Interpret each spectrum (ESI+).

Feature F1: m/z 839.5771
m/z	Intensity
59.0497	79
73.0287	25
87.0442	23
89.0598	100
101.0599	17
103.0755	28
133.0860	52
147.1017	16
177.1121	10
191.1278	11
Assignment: By mass alone: 147.1017 C7H15O3+, 133.0860 C6H13O3+, 103.0755 C5H11O2+, 101.0599 C5H9O2+, 89.0598 C4H9O2+, 87.0442 C4H7O2+, 73.0287 C3H5O2+, 59.0497 C3H7O+. Often a marker: 133.0860 (polyethylene glycol unit), 89.0598 (polyethylene glycol unit); isomers are possible. Retention 6.7 min.

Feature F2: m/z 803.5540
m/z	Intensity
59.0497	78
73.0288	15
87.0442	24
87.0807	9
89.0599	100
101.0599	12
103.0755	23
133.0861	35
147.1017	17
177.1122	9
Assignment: By mass alone: 147.1017 C7H15O3+, 133.0861 C6H13O3+, 103.0755 C5H11O2+, 101.0599 C5H9O2+, 89.0599 C4H9O2+, 87.0807 C5H11O+, 87.0442 C4H7O2+, 73.0288 C3H5O2+, 59.0497 C3H7O+. Often a marker: 133.0861 (polyethylene glycol unit), 89.0599 (polyethylene glycol unit); isomers are possible. Retention 6.8 min.

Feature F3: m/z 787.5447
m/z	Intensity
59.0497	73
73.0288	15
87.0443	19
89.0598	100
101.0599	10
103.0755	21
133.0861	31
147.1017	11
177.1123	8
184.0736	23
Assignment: By mass alone: 147.1017 C7H15O3+, 133.0861 C6H13O3+, 103.0755 C5H11O2+, 101.0599 C5H9O2+, 89.0598 C4H9O2+, 87.0443 C4H7O2+, 73.0288 C3H5O2+, 59.0497 C3H7O+. Often a marker: 133.0861 (polyethylene glycol unit), 89.0598 (polyethylene glycol unit); isomers are possible. Retention 7.0 min.

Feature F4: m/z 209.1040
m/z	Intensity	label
97.0761	11	C5H9N2+
110.0715	9	C5H8N3+ (C4H5NO2 lost)
111.0554	8	C5H7N2O+ (C4H6N2O lost)
122.0715	13	C6H8N3+ (C3H5NO2 lost)
124.0871	14	C6H10N3+ (C3H3NO2 lost)
150.0664	24	C7H8N3O+ (C2H5NO lost)
163.0980	27	C8H11N4+ (CH2O2 lost)
164.0822	12	C8H10N3O+ (CH3NO lost)
168.0770	100	C7H10N3O2+ (C2H3N lost)
209.1036	8	C9H13N4O2+ (precursor)
Assignment: Ion formula probably C9H13N4O2+. Retention 7.2 min.

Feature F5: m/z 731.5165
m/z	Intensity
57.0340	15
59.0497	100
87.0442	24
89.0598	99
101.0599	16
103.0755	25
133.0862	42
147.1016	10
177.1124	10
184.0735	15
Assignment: Tentative formulas, best first: C36H75O14+, score 0.56. Top candidate: [M+H]+ of C36H74O14. Assuming C36H75O14+: peaks explained: 177.1124 C8H17O4+, 147.1016 C7H15O3+, 133.0862 C6H13O3+, 103.0755 C5H11O2+, 101.0599 C5H9O2+, 89.0598 C4H9O2+, 87.0442 C4H7O2+, 59.0497 C3H7O+, 57.0340 C3H5O+. Retention 7.2 min.

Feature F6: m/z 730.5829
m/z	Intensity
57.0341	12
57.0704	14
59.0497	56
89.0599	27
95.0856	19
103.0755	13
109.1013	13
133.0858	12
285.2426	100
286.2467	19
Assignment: Tentative formulas, best first: C41H80NO9+, score 0.65. Top candidate: [M+H]+ of C41H79NO9. Assuming C41H80NO9+: fragments: 285.2426 C17H33O3+, 109.1013 C8H13+, 103.0755 C5H11O2+, 95.0856 C7H11+, 59.0497 C3H7O+, 57.0704 C4H9+, 57.0341 C3H5O+. Retention 7.8 min.

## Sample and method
Mass spectrometer: Q Exactive
Run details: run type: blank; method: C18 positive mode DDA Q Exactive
Title: Maternal Infant Mouse Antibiotics
